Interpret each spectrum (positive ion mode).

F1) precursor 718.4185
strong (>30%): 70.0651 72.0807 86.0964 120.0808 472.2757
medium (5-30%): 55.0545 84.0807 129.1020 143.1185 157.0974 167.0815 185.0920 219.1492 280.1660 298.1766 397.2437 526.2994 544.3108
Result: Ion formula probably C30H65NNaO16+. Another ion of the same compound would help confirm this. Estimated probability 0.74. It comes off at 270 s.
Annotated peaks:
  55.0545 = C4H7+
  70.0651 = C4H8N+
  72.0807 = C4H10N+
  84.0807 = C5H10N+
  86.0964 = C5H12N+
  120.0808 = C8H10N+
  397.2437 = C18H37O9+
  472.2757 = C20H42NO11+

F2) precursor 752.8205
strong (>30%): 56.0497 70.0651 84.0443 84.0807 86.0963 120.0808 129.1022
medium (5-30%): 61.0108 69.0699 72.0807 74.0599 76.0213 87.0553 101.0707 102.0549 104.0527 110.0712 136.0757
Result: Fragments with one fitting formula: 136.0757 C8H10NO+, 129.1022 C6H13N2O+, 120.0808 C8H10N+, 110.0712 C5H8N3+, 102.0549 C4H8NO2+, 101.0707 C4H9N2O+, 87.0553 C3H7N2O+, 86.0963 C5H12N+, 84.0807 C5H10N+, 84.0443 C4H6NO+, 74.0599 C3H8NO+, 72.0807 C4H10N+, 70.0651 C4H8N+, 69.0699 C5H9+, 56.0497 C3H6N+. Commonly read as 120.0808 (phenylalanine immonium), 86.0963 (leucine or isoleucine immonium), 84.0807 (lysine or pipecolate immonium), though other structures fit. No formula scored well. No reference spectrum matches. It comes off at 275 s.

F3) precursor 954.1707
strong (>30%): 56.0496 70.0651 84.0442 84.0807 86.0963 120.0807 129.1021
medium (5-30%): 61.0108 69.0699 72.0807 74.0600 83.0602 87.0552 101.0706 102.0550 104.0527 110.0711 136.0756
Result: Fragments with one fitting formula: 136.0756 C8H10NO+, 129.1021 C6H13N2O+, 120.0807 C8H10N+, 110.0711 C5H8N3+, 102.0550 C4H8NO2+, 101.0706 C4H9N2O+, 87.0552 C3H7N2O+, 86.0963 C5H12N+, 84.0807 C5H10N+, 84.0442 C4H6NO+, 83.0602 C4H7N2+, 74.0600 C3H8NO+, 72.0807 C4H10N+, 70.0651 C4H8N+, 69.0699 C5H9+, 56.0496 C3H6N+. Commonly read as 120.0807 (phenylalanine immonium), 110.0711 (histidine immonium), 86.0963 (leucine or isoleucine immonium), though other structures fit. No formula scored well. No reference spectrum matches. It comes off at 284 s.

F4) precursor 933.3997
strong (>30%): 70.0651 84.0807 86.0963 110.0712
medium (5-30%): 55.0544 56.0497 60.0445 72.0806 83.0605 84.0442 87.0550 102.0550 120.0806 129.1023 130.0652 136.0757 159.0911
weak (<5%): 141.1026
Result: Fragments with one fitting formula: 159.0911 C10H11N2+, 136.0757 C8H10NO+, 130.0652 C9H8N+, 129.1023 C6H13N2O+, 120.0806 C8H10N+, 110.0712 C5H8N3+, 102.0550 C4H8NO2+, 87.0550 C3H7N2O+, 86.0963 C5H12N+, 84.0807 C5H10N+, 84.0442 C4H6NO+, 83.0605 C4H7N2+, 72.0806 C4H10N+, 70.0651 C4H8N+, 60.0445 C2H6NO+, 56.0497 C3H6N+, 55.0544 C4H7+. Commonly read as 136.0757 (tyrosine immonium), 110.0712 (histidine immonium), 86.0963 (leucine or isoleucine immonium), though other structures fit. No formula scored well. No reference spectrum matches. It comes off at 288 s.

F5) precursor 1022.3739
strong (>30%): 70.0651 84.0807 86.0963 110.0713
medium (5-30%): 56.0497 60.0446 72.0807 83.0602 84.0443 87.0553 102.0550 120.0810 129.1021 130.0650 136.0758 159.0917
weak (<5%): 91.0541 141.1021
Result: Fragments with one fitting formula: 159.0917 C10H11N2+, 136.0758 C8H10NO+, 130.0650 C9H8N+, 129.1021 C6H13N2O+, 120.0810 C8H10N+, 110.0713 C5H8N3+, 102.0550 C4H8NO2+, 87.0553 C3H7N2O+, 86.0963 C5H12N+, 84.0807 C5H10N+, 84.0443 C4H6NO+, 83.0602 C4H7N2+, 72.0807 C4H10N+, 70.0651 C4H8N+, 60.0446 C2H6NO+, 56.0497 C3H6N+. Commonly read as 136.0758 (tyrosine immonium), 110.0713 (histidine immonium), 86.0963 (leucine or isoleucine immonium), though other structures fit. No formula scored well. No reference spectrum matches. It comes off at 289 s.

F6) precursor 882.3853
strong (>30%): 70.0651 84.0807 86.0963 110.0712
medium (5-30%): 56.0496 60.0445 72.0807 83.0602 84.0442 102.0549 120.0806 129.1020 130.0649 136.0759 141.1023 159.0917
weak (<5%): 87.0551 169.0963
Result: Fragments with one fitting formula: 159.0917 C10H11N2+, 141.1023 C7H13N2O+, 136.0759 C8H10NO+, 130.0649 C9H8N+, 129.1020 C6H13N2O+, 120.0806 C8H10N+, 110.0712 C5H8N3+, 102.0549 C4H8NO2+, 86.0963 C5H12N+, 84.0807 C5H10N+, 84.0442 C4H6NO+, 83.0602 C4H7N2+, 72.0807 C4H10N+, 70.0651 C4H8N+, 60.0445 C2H6NO+, 56.0496 C3H6N+. Commonly read as 120.0806 (phenylalanine immonium), 110.0712 (histidine immonium), 86.0963 (leucine or isoleucine immonium), though other structures fit. No formula scored well. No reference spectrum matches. It comes off at 289 s.

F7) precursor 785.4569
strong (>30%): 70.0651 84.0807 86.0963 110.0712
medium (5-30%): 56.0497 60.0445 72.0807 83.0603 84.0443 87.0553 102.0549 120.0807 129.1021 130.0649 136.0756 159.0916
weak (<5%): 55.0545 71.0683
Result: Fragments with one fitting formula: 159.0916 C10H11N2+, 136.0756 C8H10NO+, 130.0649 C9H8N+, 129.1021 C6H13N2O+, 120.0807 C8H10N+, 110.0712 C5H8N3+, 102.0549 C4H8NO2+, 87.0553 C3H7N2O+, 86.0963 C5H12N+, 84.0807 C5H10N+, 84.0443 C4H6NO+, 83.0603 C4H7N2+, 72.0807 C4H10N+, 70.0651 C4H8N+, 60.0445 C2H6NO+, 56.0497 C3H6N+. Commonly read as 136.0756 (tyrosine immonium), 110.0712 (histidine immonium), 86.0963 (leucine or isoleucine immonium), though other structures fit. No formula scored well. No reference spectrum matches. It comes off at 289 s.

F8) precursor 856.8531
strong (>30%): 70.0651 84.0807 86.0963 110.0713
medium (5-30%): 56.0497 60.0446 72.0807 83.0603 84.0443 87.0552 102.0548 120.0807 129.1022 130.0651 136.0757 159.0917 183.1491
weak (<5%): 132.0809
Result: Fragments with one fitting formula: 159.0917 C10H11N2+, 136.0757 C8H10NO+, 130.0651 C9H8N+, 129.1022 C6H13N2O+, 120.0807 C8H10N+, 110.0713 C5H8N3+, 102.0548 C4H8NO2+, 87.0552 C3H7N2O+, 86.0963 C5H12N+, 84.0807 C5H10N+, 84.0443 C4H6NO+, 83.0603 C4H7N2+, 72.0807 C4H10N+, 70.0651 C4H8N+, 60.0446 C2H6NO+, 56.0497 C3H6N+. Commonly read as 110.0713 (histidine immonium), 86.0963 (leucine or isoleucine immonium), 84.0807 (lysine or pipecolate immonium), though other structures fit. No formula scored well. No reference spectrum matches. It comes off at 290 s.

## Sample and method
Species: Mus musculus
Acquired on: Q Exactive
Sample: extract: 70% methanol; material: cecum
Dataset: BAAT knockout mouse metabolome
Accession: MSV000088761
